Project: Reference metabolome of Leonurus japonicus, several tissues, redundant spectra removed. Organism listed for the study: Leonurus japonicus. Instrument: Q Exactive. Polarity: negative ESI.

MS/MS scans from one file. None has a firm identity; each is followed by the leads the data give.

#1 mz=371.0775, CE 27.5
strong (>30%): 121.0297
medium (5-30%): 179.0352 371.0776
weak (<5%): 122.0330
Likely formula C19H16O8 ([M-H]-, ion C19H15O8-).
Peak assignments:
m/z 121.0297 C7H5O2-
m/z 179.0352 C9H7O4-
m/z 371.0776 precursor

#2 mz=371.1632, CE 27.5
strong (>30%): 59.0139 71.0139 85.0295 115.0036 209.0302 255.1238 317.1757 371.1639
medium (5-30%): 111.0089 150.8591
Small ions: 115.0036 C4H3O4-, 111.0089 C5H3O3-, 85.0295 C4H5O2-, 71.0139 C3H3O2-, 59.0139 C2H3O2-.

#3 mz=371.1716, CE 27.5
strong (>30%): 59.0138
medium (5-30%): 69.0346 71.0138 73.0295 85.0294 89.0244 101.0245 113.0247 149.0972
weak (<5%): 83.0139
Likely formula C18H28O8 ([M-H]-, ion C18H27O8-).
Peak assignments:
m/z 59.0138 C2H3O2-
m/z 69.0346 C4H5O-
m/z 71.0138 C3H3O2-
m/z 73.0295 C3H5O2-
m/z 83.0139 C4H3O2-
m/z 85.0294 C4H5O2-
m/z 89.0244 C3H5O3-
m/z 101.0245 C4H5O3-
m/z 113.0247 C5H5O3-
m/z 149.0972 C10H13O-

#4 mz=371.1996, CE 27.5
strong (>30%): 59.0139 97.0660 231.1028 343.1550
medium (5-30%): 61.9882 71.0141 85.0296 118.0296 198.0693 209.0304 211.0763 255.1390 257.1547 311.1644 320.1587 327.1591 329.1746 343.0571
Small ions: 118.0296 C7H4NO-, 97.0660 C6H9O-, 85.0296 C4H5O2-, 71.0141 C3H3O2-, 59.0139 C2H3O2-.

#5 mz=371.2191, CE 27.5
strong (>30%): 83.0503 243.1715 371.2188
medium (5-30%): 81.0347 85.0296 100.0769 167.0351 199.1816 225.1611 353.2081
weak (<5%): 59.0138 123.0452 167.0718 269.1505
Tentatively O=C(O)CCCCC(=O)NCCCCCCNC(=O)CCCCC(=O)O (C18H32N2O6, [M-H]-).
Peak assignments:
m/z 59.0138 C2H3O2-
m/z 81.0347 C5H5O-
m/z 83.0503 C5H7O-
m/z 85.0296 C4H5O2-
m/z 100.0769 C5H10NO-
m/z 123.0452 C7H7O2-
m/z 167.0351 C8H7O4-
m/z 167.0718 C9H11O3-
m/z 199.1816 C11H23N2O-
m/z 225.1611 C12H21N2O2-
m/z 243.1715 C12H23N2O3-
m/z 269.1505 C13H21N2O4-
m/z 353.2081 C18H29N2O5- (H2O lost)
m/z 371.2188 precursor
Candidates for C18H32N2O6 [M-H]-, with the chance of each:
59% O=C(O)CCCCC(=O)NCCCCCCNC(=O)CCCCC(=O)O
41% other

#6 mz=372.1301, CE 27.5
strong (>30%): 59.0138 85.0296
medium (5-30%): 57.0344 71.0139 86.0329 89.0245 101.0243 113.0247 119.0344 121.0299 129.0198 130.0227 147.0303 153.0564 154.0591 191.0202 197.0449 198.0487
Ion formula probably C16H22NO9-.
Peak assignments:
m/z 57.0344 C3H5O-
m/z 59.0138 C2H3O2-
m/z 71.0139 C3H3O2-
m/z 85.0296 C4H5O2-
m/z 89.0245 C3H5O3-
m/z 101.0243 C4H5O3-
m/z 113.0247 C5H5O3-
m/z 119.0344 C4H7O4-
m/z 121.0299 C7H5O2-
m/z 129.0198 C5H5O4-
m/z 147.0303 C5H7O5-
m/z 153.0564 C8H9O3-
m/z 191.0202 C6H7O7-
m/z 197.0449 C9H9O5-

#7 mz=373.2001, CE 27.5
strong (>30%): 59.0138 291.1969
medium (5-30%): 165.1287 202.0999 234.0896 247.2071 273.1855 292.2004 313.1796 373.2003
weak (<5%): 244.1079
Mass differences fit C2H4O2 to 313.1796. Small ions: 165.1287 C11H17O-, 59.0138 C2H3O2-.

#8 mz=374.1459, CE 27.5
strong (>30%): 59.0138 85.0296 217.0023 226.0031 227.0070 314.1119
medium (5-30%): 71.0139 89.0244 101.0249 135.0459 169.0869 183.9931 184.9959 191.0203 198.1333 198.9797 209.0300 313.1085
Ion formula probably C16H24NO9-.
Peak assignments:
m/z 59.0138 C2H3O2-
m/z 71.0139 C3H3O2-
m/z 85.0296 C4H5O2-
m/z 89.0244 C3H5O3-
m/z 101.0249 C4H5O3-
m/z 135.0459 C8H7O2-
m/z 169.0869 C9H13O3-
m/z 191.0203 C6H7O7-
m/z 209.0300 C6H9O8-
m/z 227.0070 C8H5NO7-•

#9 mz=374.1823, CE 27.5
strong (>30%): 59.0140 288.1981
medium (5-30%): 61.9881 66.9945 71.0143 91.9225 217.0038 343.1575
Ion formula probably C17H28NO8-.
Peak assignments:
m/z 59.0140 C2H3O2-
m/z 71.0143 C3H3O2-

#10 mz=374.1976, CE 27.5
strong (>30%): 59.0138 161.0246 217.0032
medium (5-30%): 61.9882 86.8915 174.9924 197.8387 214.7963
Ion formula probably C21H28NO5-.

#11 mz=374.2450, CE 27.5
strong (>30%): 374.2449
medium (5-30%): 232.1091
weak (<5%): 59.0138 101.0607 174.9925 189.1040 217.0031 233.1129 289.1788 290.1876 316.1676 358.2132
Likely formula C21H33N3O3 ([M-H]-, ion C21H32N3O3-). Likely class: Benzene and substituted derivatives.
Peak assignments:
m/z 59.0138 C2H3O2-
m/z 101.0607 C5H9O2-
m/z 189.1040 C11H13N2O-
m/z 232.1091 C12H14N3O2-
m/z 290.1876 C16H24N3O2- (C5H8O lost)
m/z 316.1676 C17H22N3O3- (C4H10 lost)
m/z 358.2132 C20H28N3O3- (CH4 lost)
m/z 374.2449 precursor
Candidates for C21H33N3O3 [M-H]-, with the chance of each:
47% CC(C)(C)C(=O)Nc1cc(NC(=O)C(C)(C)C)cc(NC(=O)C(C)(C)C)c1
4% CC(C)(C)C(=O)Nc1ccc(NC(=O)C(C)(C)C)c(NC(=O)C(C)(C)C)c1
4% N-[3,5-bis(2-methylbutanoylamino)phenyl]-2-methylbutanamide, CCC(C)C(=O)Nc1cc(NC(=O)C(C)CC)cc(NC(=O)C(C)CC)c1
45% other

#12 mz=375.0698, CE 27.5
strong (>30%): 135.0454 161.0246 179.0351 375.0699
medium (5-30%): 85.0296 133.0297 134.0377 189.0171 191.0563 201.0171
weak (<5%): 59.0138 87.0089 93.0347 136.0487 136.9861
Small ions: 93.0347 C6H5O-, 87.0089 C3H3O3-, 85.0296 C4H5O2-.

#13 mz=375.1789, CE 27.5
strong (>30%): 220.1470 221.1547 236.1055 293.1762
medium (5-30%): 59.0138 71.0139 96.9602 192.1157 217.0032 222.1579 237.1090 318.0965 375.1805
Small ions: 71.0139 C3H3O2-, 59.0138 C2H3O2-.

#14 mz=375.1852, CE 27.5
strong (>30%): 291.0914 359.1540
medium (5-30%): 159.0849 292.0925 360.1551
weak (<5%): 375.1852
Ranked ion formulas (unconfirmed): C18H31O6S- 0.14.

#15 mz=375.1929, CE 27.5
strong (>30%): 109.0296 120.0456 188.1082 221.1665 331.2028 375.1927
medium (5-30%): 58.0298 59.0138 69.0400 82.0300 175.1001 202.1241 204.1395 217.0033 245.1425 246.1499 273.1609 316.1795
Ion formula probably C20H27N2O5-.
Peak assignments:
m/z 58.0298 C2H4NO-
m/z 59.0138 C2H3O2-
m/z 82.0300 C4H4NO-
m/z 109.0296 C6H5O2-
m/z 120.0456 C7H6NO-
m/z 175.1001 C11H13NO-•
m/z 188.1082 C12H14NO-
m/z 202.1241 C13H16NO-
m/z 204.1395 C13H18NO-
m/z 221.1665 C13H21N2O-
m/z 246.1499 C15H20NO2-
m/z 273.1609 C16H21N2O2-
m/z 331.2028 C19H27N2O3- (CO2 lost)
m/z 375.1927 precursor
